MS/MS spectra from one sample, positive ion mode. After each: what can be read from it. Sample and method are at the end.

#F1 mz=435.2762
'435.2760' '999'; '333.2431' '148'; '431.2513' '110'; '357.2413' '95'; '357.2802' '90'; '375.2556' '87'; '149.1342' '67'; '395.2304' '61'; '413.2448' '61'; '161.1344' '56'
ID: Mass differences fit C2H4O2 to 375.2556. By mass alone: 149.1342 C11H17+. Observed at 8.4 min.

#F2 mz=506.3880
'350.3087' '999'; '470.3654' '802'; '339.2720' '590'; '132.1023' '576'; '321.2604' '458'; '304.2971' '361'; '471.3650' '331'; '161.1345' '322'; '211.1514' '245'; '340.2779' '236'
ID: [M+H]+ of C30H51NO5; a weak lead is leucinodeoxycholic acid, CC(C)CC(NC(=O)CCC(C)C1CCC2C3CCC4CC(O)CCC4(C)C3CC(O)C12C)C(=O)O or something close to it. Likely class: Steroids and steroid derivatives. Observed at 8.7 min.
Possible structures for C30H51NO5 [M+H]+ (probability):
  leucinodeoxycholic acid, CC(C)CC(NC(=O)CCC(C)C1CCC2C3CCC4CC(O)CCC4(C)C3CC(O)C12C)C(=O)O: 0.69
  Ile-DCA, CCC(C)C(NC(=O)CCC(C)C1CCC2C3CCC4CC(O)CCC4(C)C3CC(O)C12C)C(=O)O: 0.03
  not listed: 0.28
Assigned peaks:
  132.1023 = C6H14NO2+
  161.1345 = C12H17+
  350.3087 = C22H40NO2+
  470.3654 = C30H48NO3+

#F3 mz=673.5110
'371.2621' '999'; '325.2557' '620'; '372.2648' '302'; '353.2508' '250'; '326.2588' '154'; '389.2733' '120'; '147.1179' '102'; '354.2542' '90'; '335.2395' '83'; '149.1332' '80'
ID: By mass alone: 149.1332 C11H17+, 147.1179 C11H15+. Tentative formulas, best first: C41H69O7+ (score 0.19, explains 96%). Observed at 8.0 min.

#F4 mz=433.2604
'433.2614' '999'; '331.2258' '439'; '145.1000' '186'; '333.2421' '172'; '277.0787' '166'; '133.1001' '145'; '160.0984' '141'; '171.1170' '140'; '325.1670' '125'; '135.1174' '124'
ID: Tentative composition C25H37O6+. Observed at 8.0 min.
Assigned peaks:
  135.1174 = C10H15+
  171.1170 = C13H15+
  325.1670 = C17H25O6+
  331.2258 = C21H31O3+
  333.2421 = C21H33O3+
  433.2614 = C25H37O6+ (precursor)

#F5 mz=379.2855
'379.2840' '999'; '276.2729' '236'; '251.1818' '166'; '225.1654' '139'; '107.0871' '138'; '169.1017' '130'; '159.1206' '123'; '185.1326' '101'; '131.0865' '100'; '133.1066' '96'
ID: By mass alone: 131.0865 C10H11+, 107.0871 C8H11+. Observed at 8.2 min.

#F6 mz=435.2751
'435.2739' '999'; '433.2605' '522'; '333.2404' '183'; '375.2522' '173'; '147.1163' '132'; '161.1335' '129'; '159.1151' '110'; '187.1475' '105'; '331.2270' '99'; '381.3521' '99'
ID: Mass differences fit C2H4O2 to 375.2522. By mass alone: 161.1335 C12H17+. Observed at 8.1 min.

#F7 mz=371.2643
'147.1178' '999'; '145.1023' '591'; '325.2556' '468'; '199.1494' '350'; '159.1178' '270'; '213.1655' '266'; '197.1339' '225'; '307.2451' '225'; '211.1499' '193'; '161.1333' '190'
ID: Tentative composition C24H35O3+. This scan alone may not settle the call. Observed at 7.9 min.
Assigned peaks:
  145.1023 = C11H13+
  147.1178 = C11H15+
  159.1178 = C12H15+
  161.1333 = C12H17+
  197.1339 = C15H17+
  199.1494 = C15H19+
  211.1499 = C16H19+
  213.1655 = C16H21+
  307.2451 = C23H31+
  325.2556 = C23H33O+

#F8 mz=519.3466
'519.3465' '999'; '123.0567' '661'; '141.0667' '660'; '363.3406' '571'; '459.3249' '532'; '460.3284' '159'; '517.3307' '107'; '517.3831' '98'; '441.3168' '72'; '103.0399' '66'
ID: Mass differences fit C2H4O2 to 459.3249. Tentative formulas, best first: C29H47N2O6+ (score 0.56, explains 81%). If C29H47N2O6+: peaks explained: 459.3249 C27H43N2O4+, 441.3168 C27H41N2O3+, 363.3406 C23H43N2O+, 141.0667 C6H9N2O2+, 123.0567 C6H7N2O+, 103.0399 C4H7O3+. Observed at 8.1 min.

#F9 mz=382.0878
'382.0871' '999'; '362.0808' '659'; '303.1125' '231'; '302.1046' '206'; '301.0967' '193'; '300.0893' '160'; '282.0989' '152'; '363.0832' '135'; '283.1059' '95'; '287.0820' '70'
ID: [M+H]+ of C17H14F3N3O2S, probably celecoxib, Cc1ccc(-c2cc(C(F)(F)F)nn2-c2ccc(S(N)(=O)=O)cc2)cc1. Likely class: Azoles. Observed at 8.6 min.
Possible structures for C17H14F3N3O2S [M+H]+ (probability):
  celecoxib, Cc1ccc(-c2cc(C(F)(F)F)nn2-c2ccc(S(N)(=O)=O)cc2)cc1: 0.82
  Cc1cccc(-c2cc(C(F)(F)F)nn2-c2ccc(S(N)(=O)=O)cc2)c1: 0.04
  not listed: 0.14
Assigned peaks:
  301.0967 = C17H12F3N2+ (*c1ccc(-n2nc(C(F)(F)F)cc2-c2ccc(C)cc2)cc1)
  303.1125 = C17H14F3N2+ (*c1ccc(-n2nc(C(F)(F)F)cc2-c2ccc(C)cc2)cc1)
  362.0808 = C17H14F2N3O2S+
  382.0871 = C17H15F3N3O2S+ (precursor)

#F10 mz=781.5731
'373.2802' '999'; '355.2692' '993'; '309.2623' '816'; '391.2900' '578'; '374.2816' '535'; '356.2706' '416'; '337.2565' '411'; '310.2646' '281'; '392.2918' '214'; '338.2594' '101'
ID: Ion formula C48H77O8+; adduct and structure open. Some main peaks are unassigned, so the spectrum may be mixed. Observed at 7.8 min.

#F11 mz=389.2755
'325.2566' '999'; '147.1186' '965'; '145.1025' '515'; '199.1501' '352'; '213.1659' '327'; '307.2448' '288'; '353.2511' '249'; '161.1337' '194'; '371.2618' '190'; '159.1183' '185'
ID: [M+H]+ of C24H36O4; best candidate, uncertain: 3,12-Diketocholanic acid, CC(CCC(=O)O)C1CCC2C3CCC4CC(=O)CCC4(C)C3CC(=O)C12C. Likely class: Steroids and steroid derivatives. Observed at 8.0 min.
Possible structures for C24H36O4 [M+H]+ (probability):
  3,12-Diketocholanic acid, CC(CCC(=O)O)C1CCC2C3CCC4CC(=O)CCC4(C)C3CC(=O)C12C: 0.69
  7,12-Dioxo-5beta-cholan-24-oic acid, CC(CCC(=O)O)C1CCC2C3C(=O)CC4CCCCC4(C)C3CC(=O)C12C: 0.03
  not listed: 0.28
Assigned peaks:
  145.1025 = C11H13+
  147.1186 = C11H15+
  159.1183 = C12H15+
  161.1337 = C12H17+
  199.1501 = C15H19+
  213.1659 = C16H21+
  307.2448 = C23H31+
  325.2566 = C23H33O+
  353.2511 = C24H33O2+
  371.2618 = C24H35O3+

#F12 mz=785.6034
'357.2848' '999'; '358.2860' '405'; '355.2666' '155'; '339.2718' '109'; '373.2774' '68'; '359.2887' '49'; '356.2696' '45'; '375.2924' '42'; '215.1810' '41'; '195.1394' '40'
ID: Ion formula C48H81O8+; adduct and structure open. Some main peaks are unassigned, so the spectrum may be mixed. Observed at 8.4 min.

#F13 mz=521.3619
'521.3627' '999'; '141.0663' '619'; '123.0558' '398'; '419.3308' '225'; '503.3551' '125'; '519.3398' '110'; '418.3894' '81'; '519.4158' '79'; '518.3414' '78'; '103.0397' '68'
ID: By mass alone: 103.0397 C4H7O3+. Tentative formulas, best first: C26H53N2O6S+ (score 0.16, explains 83%). Observed at 8.8 min.

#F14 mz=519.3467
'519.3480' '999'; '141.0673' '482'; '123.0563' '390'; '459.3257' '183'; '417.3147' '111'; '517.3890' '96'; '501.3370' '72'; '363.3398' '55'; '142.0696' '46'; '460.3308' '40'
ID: Mass differences fit H2O to 501.3370, C2H4O2 to 459.3257. Tentative formulas, best first: C29H47N2O6+ (score 0.89, explains 84%). If C29H47N2O6+: fragment formulas: 501.3370 C29H45N2O5+, 459.3257 C27H43N2O4+, 417.3147 C25H41N2O3+, 363.3398 C23H43N2O+, 141.0673 C6H9N2O2+, 123.0563 C6H7N2O+. Observed at 8.2 min.

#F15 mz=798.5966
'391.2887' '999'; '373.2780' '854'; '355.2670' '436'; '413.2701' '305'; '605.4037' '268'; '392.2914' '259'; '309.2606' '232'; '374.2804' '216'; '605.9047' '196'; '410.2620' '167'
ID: Tentative composition C48H80NO8+. Another ion of the same compound would help confirm this. Observed at 7.8 min.
Assigned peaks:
  309.2606 = C23H33+
  355.2670 = C24H35O2+
  413.2701 = C26H37O4+
  605.4037 = C35H57O8+

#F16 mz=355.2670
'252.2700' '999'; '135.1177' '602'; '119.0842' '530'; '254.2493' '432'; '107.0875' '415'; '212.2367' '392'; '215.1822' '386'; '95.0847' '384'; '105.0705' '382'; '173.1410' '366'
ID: Tentative composition C24H35O2+. Some main peaks are unassigned, so the spectrum may be mixed. Observed at 8.6 min.

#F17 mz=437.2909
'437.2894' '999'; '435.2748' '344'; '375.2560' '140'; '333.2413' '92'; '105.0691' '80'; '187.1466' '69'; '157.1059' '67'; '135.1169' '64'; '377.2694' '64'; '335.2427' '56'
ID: Mass differences fit C2H4O2 to 377.2694. Observed at 8.2 min.

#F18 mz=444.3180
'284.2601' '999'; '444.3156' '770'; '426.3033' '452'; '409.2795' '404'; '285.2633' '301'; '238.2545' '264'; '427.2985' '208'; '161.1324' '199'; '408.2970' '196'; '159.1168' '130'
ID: Mass differences fit H2O to 426.3033, H2O + NH3 to 409.2795, 2 H2O to 408.2970. Observed at 8.3 min.

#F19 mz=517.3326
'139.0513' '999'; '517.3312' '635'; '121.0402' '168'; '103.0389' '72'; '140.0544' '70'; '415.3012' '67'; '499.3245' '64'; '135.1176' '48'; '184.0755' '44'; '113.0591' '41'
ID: By mass alone: 103.0389 C4H7O3+. Tentative formulas, best first: C26H49N2O6S+ (score 0.42, explains 83%). Observed at 8.7 min.

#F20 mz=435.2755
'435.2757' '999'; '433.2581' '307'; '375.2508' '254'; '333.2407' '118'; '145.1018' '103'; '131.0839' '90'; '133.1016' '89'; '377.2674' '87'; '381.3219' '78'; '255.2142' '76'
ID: Mass differences fit C2H4O2 to 375.2508. By mass alone: 145.1018 C11H13+. Observed at 8.2 min.

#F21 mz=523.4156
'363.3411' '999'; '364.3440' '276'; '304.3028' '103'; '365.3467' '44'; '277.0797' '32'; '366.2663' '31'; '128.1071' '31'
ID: Tentative formulas, best first: C30H55N2O5+ (score 0.23, explains 87%). Observed at 8.0 min.

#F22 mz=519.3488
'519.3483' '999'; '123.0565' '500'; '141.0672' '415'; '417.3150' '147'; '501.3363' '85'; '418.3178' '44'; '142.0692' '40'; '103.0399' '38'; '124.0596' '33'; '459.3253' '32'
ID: Mass differences fit H2O to 501.3363. Tentative formulas, best first: C26H51N2O6S+ (score 0.57, explains 93%); C29H47N2O6+ (score 0.43, explains 92%). Top candidate: [M+H]+ of C26H50N2O6S. If C26H51N2O6S+: peaks explained: 501.3363 C26H49N2O5S+, 459.3253 C24H47N2O4S+, 141.0672 C6H9N2O2+, 123.0565 C6H7N2O+, 103.0399 C4H7O3+. Observed at 8.2 min.

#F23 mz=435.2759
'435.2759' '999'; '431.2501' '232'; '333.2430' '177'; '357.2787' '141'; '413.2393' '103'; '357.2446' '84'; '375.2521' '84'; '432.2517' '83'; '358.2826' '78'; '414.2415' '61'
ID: Mass differences fit C2H4O2 to 375.2521. Observed at 8.4 min.

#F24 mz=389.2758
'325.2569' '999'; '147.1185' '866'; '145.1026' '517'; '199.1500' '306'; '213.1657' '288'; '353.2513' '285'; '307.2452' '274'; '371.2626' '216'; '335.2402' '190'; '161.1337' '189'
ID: [M+H]+ of C24H36O4; best candidate, uncertain: 3,12-Diketocholanic acid, CC(CCC(=O)O)C1CCC2C3CCC4CC(=O)CCC4(C)C3CC(=O)C12C. Likely class: Steroids and steroid derivatives. Observed at 7.9 min.
Possible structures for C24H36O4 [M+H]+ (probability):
  3,12-Diketocholanic acid, CC(CCC(=O)O)C1CCC2C3CCC4CC(=O)CCC4(C)C3CC(=O)C12C: 0.69
  7,12-Dioxo-5beta-cholan-24-oic acid, CC(CCC(=O)O)C1CCC2C3C(=O)CC4CCCCC4(C)C3CC(=O)C12C: 0.03
  not listed: 0.28
Assigned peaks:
  145.1026 = C11H13+
  147.1185 = C11H15+
  161.1337 = C12H17+
  199.1500 = C15H19+
  213.1657 = C16H21+
  307.2452 = C23H31+
  325.2569 = C23H33O+
  335.2402 = C24H31O+
  353.2513 = C24H33O2+
  371.2626 = C24H35O3+

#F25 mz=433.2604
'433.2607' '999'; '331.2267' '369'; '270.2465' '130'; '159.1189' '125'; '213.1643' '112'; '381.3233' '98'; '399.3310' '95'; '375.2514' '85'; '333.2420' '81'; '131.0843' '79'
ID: Tentative composition C25H37O6+. Observed at 8.1 min.
Possible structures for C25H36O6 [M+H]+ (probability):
  Oleandrigenin, CC(=O)OC1CC2(O)C3CCC4CC(O)CCC4(C)C3CCC2(C)C1C1=CC(=O)OC1: 0.05
  CC(=O)OC1=C(C2CCC3(O)C4CCC5CC(O)CCC5(C)C4CCC23C)COC1=O: 0.04
  CC(=O)OC1CC2(C)C(C3=CC(=O)OC3)CCC2(O)C2CCC3CC(O)CCC3(C)C12: 0.03
  not listed: 0.88
Assigned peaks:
  159.1189 = C12H15+
  213.1643 = C16H21+
  331.2267 = C21H31O3+
  333.2420 = C21H33O3+
  375.2514 = C23H35O4+
  433.2607 = C25H37O6+ (precursor)

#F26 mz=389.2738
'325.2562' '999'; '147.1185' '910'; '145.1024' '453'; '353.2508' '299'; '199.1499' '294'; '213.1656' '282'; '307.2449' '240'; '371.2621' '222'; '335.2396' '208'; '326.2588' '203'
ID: [M+H]+ of C24H36O4; best candidate, uncertain: 3,12-Diketocholanic acid, CC(CCC(=O)O)C1CCC2C3CCC4CC(=O)CCC4(C)C3CC(=O)C12C. Likely class: Steroids and steroid derivatives. Observed at 8.0 min.
Possible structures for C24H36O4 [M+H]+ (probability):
  3,12-Diketocholanic acid, CC(CCC(=O)O)C1CCC2C3CCC4CC(=O)CCC4(C)C3CC(=O)C12C: 0.69
  7,12-Dioxo-5beta-cholan-24-oic acid, CC(CCC(=O)O)C1CCC2C3C(=O)CC4CCCCC4(C)C3CC(=O)C12C: 0.03
  not listed: 0.28
Assigned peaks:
  145.1024 = C11H13+
  147.1185 = C11H15+
  199.1499 = C15H19+
  213.1656 = C16H21+
  307.2449 = C23H31+
  325.2562 = C23H33O+
  335.2396 = C24H31O+
  353.2508 = C24H33O2+
  371.2621 = C24H35O3+

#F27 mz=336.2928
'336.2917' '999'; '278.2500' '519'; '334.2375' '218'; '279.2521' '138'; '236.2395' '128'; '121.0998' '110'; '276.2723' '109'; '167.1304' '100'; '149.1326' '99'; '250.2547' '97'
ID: Tentative composition C21H38NO2+. Observed at 7.9 min.
Possible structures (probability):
  CC=C1CCC2C(CN)C(C3(C)CCC(O)CC3CO)CCC12C as [M+H]+: 0.05
  3alpha-hydroxy-5alpha-pregnan-20-one, CC(=O)C1CCC2C3CCC4CC(O)CCC4(C)C3CCC12C as [M+NH4]+: 0.04
  CC=C1CCC2C(O)C(C3(C)CCC(O)CC3CCN)CCC12C as [M+H]+: 0.04
  not listed: 0.87
Assigned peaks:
  149.1326 = C11H17+
  236.2395 = C16H30N+
  250.2547 = C17H32N+
  278.2500 = C18H32NO+
  336.2917 = C21H38NO2+ (precursor)

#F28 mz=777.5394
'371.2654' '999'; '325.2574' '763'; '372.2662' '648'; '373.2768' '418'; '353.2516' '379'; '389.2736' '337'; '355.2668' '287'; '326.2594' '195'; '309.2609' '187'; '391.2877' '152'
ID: Ion formula C48H73O8+; adduct and structure open. Likely class: Steroids and steroid derivatives. Observed at 7.9 min.
Assigned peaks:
  309.2609 = C23H33+
  355.2668 = C24H35O2+
  373.2768 = C24H37O3+
  389.2736 = C24H37O4+
  391.2877 = C24H39O4+

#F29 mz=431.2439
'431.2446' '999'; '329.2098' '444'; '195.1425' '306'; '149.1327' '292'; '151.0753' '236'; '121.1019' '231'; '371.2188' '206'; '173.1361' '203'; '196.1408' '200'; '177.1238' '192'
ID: Tentative composition C23H36NaO6+. Observed at 8.7 min.
Assigned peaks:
  121.1019 = C9H13+
  149.1327 = C11H17+
  151.0753 = C9H11O2+
  371.2188 = C21H32NaO4+
  431.2446 = C23H36NaO6+ (precursor)

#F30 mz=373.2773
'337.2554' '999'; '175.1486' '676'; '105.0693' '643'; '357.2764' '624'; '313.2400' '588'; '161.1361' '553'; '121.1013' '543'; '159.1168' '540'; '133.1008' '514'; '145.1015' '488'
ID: Ion formula C24H37O3+; adduct and structure open. Observed at 8.6 min.

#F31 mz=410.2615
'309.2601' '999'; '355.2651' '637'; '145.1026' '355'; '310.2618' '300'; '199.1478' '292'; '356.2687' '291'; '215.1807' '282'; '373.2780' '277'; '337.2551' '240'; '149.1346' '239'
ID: By mass alone: 149.1346 C11H17+, 145.1026 C11H13+. Observed at 7.9 min.

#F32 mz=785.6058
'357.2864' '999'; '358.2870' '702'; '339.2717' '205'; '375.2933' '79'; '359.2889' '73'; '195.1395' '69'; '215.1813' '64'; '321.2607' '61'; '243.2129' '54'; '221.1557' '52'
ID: Ion formula C48H81O8+; adduct and structure open. Some main peaks are unassigned, so the spectrum may be mixed. Observed at 8.3 min.

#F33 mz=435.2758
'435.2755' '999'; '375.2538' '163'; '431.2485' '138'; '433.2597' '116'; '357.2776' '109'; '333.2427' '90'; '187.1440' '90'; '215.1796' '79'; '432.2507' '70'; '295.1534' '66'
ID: Mass differences fit C2H4O2 to 375.2538. Observed at 8.3 min.

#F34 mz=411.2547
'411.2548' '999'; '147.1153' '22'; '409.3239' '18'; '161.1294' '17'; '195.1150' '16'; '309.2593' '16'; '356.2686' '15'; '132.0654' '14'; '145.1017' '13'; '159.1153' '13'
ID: Tentative composition C24H36NaO4+. This scan alone may not settle the call. Observed at 8.0 min.
Assigned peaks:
  145.1017 = C11H13+
  411.2548 = C24H36NaO4+ (precursor)

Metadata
Listed for the study as a whole: Homo sapiens, Rattus norvegicus
Acquired on: maXis
Preparation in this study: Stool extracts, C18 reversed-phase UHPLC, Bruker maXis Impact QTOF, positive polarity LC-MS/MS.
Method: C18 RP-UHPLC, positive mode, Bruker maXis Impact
Material: stool
Study: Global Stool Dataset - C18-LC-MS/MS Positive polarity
